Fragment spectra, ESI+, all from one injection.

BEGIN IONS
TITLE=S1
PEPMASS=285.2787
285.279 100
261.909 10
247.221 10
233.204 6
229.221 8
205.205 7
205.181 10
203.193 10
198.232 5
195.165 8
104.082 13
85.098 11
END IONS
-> Best ion formula, uncertain: C18H37O2+. A better scan would help confirm this. tR 8.2 min.

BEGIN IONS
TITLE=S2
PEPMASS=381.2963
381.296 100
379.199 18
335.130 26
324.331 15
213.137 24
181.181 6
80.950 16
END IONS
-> Composition C21H42NaO4+; not identified further. This ion alone may not settle the call. tR 7.9 min.

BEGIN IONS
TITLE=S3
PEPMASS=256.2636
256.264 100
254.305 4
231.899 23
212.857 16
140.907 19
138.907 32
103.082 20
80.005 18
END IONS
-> Best ion formula, uncertain: C16H34NO+. A better scan would help confirm this. Much of the strong signal is not assigned to this ion. tR 7.1 min.

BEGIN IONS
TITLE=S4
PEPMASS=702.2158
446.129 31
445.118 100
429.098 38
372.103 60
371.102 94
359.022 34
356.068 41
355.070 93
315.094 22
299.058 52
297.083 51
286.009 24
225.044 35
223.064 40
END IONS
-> Likely siloxane background ion. A better scan would help confirm this. Confidence 0.92. tR 8.7 min.

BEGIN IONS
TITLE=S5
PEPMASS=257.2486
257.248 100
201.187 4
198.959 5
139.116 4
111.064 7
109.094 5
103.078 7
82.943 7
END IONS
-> Best ion formula, uncertain: C16H33O2+. A better scan would help confirm this. tR 7.6 min.

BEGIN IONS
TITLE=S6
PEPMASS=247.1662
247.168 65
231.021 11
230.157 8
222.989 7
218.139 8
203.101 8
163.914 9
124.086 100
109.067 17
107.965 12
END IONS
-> Best ion formula, uncertain: C16H23O2+. A better scan would help confirm this. Much of the strong signal is not assigned to this ion. tR 8.2 min.

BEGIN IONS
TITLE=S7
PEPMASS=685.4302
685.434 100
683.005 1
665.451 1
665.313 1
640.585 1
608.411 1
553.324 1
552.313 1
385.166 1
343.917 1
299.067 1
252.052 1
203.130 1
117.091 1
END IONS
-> Composition C42H63NaO4P+; not identified further. This ion alone may not settle the call. tR 9.1 min.

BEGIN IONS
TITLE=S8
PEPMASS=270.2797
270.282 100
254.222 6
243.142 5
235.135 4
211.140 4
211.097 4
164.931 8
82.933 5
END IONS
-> Best ion formula, uncertain: C17H36NO+. A better scan would help confirm this. tR 8.8 min.

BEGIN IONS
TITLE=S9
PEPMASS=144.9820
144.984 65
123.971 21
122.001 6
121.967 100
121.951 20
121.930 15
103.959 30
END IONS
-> Best ion formula, uncertain: C5H2N2NaS+. A better scan would help confirm this. Much of the strong signal is not assigned to this ion. tR 7.3 min.

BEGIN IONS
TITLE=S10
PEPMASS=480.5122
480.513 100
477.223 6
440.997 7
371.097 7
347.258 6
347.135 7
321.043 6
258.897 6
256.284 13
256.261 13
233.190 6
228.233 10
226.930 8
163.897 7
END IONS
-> Best ion formula, uncertain: C32H66NO+. A better scan would help confirm this. tR 8.9 min.

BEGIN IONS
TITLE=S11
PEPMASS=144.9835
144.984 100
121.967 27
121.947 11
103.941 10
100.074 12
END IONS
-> Best ion formula, uncertain: C5H2N2NaS+. tR 7.4 min.

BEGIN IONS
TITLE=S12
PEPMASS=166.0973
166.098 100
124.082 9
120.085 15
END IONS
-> Best ion formula, uncertain: C8H12N3O+. A better scan would help confirm this. tR 8.7 min.

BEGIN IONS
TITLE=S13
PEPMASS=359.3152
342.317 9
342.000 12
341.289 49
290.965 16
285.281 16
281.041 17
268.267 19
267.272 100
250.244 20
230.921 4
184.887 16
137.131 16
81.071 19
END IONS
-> Best ion formula, uncertain: C21H43O4+. Much of the strong signal is not assigned to this ion. tR 7.8 min.

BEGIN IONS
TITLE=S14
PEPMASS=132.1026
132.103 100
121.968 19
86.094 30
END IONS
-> Composition C6H14NO2+; not identified further. A better scan would help confirm this. tR 8.6 min.

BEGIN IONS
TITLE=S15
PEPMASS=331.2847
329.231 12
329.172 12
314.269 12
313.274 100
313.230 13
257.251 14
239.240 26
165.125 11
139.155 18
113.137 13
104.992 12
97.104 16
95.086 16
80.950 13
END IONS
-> Composition C19H39O4+; not identified further. Much of the strong signal is not assigned to this ion. tR 7.2 min.

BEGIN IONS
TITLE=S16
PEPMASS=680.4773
664.461 35
664.391 9
663.446 100 C42H64O4P+ loss of NH3
663.367 11
608.391 21 C37H55NO4P+ loss of C5H12
607.375 18
552.325 13 C33H47NO4P+
551.327 33 C34H48O4P+
496.271 16
496.237 9
495.264 62 C30H40O4P+
439.203 22 C26H32O4P+
383.140 19 C22H24O4P+
328.078 12
END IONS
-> Best ion formula, uncertain: C42H67NO4P+. Class: Organic phosphoric acids and derivatives. Confidence 0.83. tR 9.1 min.

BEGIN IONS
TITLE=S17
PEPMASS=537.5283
537.532 100 precursor
505.137 10
343.228 9
340.735 9
306.945 7
300.308 14
284.283 9
283.281 24
282.282 96 C18H36NO+
281.296 27 C18H37N2+
275.087 9
173.155 11 C10H21O2+
141.165 11 C10H21+
117.090 9 C6H13O2+
END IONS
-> [M+H]+ of C34H68N2O2; a weak lead is N-[2-(hexadecanoylamino)ethyl]hexadecanamide, CCCCCCCCCCCCCCCC(=O)NCCNC(=O)CCCCCCCCCCCCCCC or something close to it. A better scan would help confirm this. Confidence 0.68. tR 8.3 min.
Possible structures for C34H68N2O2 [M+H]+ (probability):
N-[2-(hexadecanoylamino)ethyl]hexadecanamide, CCCCCCCCCCCCCCCC(=O)NCCNC(=O)CCCCCCCCCCCCCCC, p=0.68
not listed, p=0.32

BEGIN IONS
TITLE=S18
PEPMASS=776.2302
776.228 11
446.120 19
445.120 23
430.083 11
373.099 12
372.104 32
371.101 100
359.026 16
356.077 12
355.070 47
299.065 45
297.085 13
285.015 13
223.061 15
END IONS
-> Likely siloxane background ion. A better scan would help confirm this. Confidence 0.93. tR 9.1 min.

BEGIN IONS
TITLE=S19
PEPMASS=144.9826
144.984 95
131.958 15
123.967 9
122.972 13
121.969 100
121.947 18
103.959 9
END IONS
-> Best ion formula, uncertain: C5H2N2NaS+. A better scan would help confirm this. Much of the strong signal is not assigned to this ion. tR 8.5 min.

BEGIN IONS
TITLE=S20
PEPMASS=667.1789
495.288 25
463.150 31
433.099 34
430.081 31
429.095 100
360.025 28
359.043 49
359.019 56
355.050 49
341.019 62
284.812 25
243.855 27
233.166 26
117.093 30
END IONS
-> Likely siloxane background ion. A better scan would help confirm this. Confidence 0.92. tR 8.7 min.

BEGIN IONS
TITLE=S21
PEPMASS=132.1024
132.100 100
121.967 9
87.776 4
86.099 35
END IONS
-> Composition C6H14NO2+; not identified further. A better scan would help confirm this. tR 7.5 min.

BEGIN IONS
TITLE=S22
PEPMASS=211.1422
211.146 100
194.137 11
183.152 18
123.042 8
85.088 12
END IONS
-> Best ion formula, uncertain: C11H19N2O2+. tR 8.0 min.

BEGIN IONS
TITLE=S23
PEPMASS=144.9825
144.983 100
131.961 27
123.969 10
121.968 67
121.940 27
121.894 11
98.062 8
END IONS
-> Best ion formula, uncertain: C5H2N2NaS+. A better scan would help confirm this. Much of the strong signal is not assigned to this ion. tR 8.0 min.

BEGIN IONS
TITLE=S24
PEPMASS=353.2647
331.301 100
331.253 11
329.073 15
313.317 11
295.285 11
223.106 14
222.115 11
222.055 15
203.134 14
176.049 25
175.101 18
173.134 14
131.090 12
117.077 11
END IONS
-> Composition C19H38NaO4+; not identified further. This ion alone may not settle the call. Much of the strong signal is not assigned to this ion. tR 7.2 min.

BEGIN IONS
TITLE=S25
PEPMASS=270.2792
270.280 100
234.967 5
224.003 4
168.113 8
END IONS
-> Best ion formula, uncertain: C17H36NO+. A better scan would help confirm this. tR 8.3 min.

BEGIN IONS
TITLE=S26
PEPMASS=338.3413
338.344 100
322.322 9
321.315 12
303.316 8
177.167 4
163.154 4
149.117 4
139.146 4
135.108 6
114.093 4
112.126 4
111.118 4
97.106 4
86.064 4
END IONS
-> Best ion formula, uncertain: C22H44NO+. tR 8.4 min.

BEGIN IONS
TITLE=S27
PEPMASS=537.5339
537.533 92 precursor
479.953 5
367.912 6
346.799 4
310.323 7
299.299 10
299.177 4
286.850 5
283.282 41
282.281 100 C18H36NO+
281.295 38 C18H37N2+
265.078 5
254.254 4
233.112 6
END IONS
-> [M+H]+ of C34H68N2O2; a weak lead is N-[2-(hexadecanoylamino)ethyl]hexadecanamide, CCCCCCCCCCCCCCCC(=O)NCCNC(=O)CCCCCCCCCCCCCCC or something close to it. Class: Fatty Acyls. A better scan would help confirm this. Confidence 0.63. tR 8.4 min.
Possible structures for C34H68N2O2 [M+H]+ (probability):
N-[2-(hexadecanoylamino)ethyl]hexadecanamide, CCCCCCCCCCCCCCCC(=O)NCCNC(=O)CCCCCCCCCCCCCCC, p=0.63
not listed, p=0.37

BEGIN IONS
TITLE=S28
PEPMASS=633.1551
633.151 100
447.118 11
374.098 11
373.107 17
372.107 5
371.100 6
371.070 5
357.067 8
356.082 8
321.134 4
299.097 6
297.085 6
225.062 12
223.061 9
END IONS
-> Candidate ion formulas, none certain: C26H34O16P+ (96% of fragment height). tR 8.2 min.

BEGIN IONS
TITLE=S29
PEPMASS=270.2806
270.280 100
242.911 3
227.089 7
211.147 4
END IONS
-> Best ion formula, uncertain: C17H36NO+. A better scan would help confirm this. tR 7.8 min.

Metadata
Mass spectrometer: maXis
Run type: blank
Dataset: Staphylococcus healthy skin isolates
Accession: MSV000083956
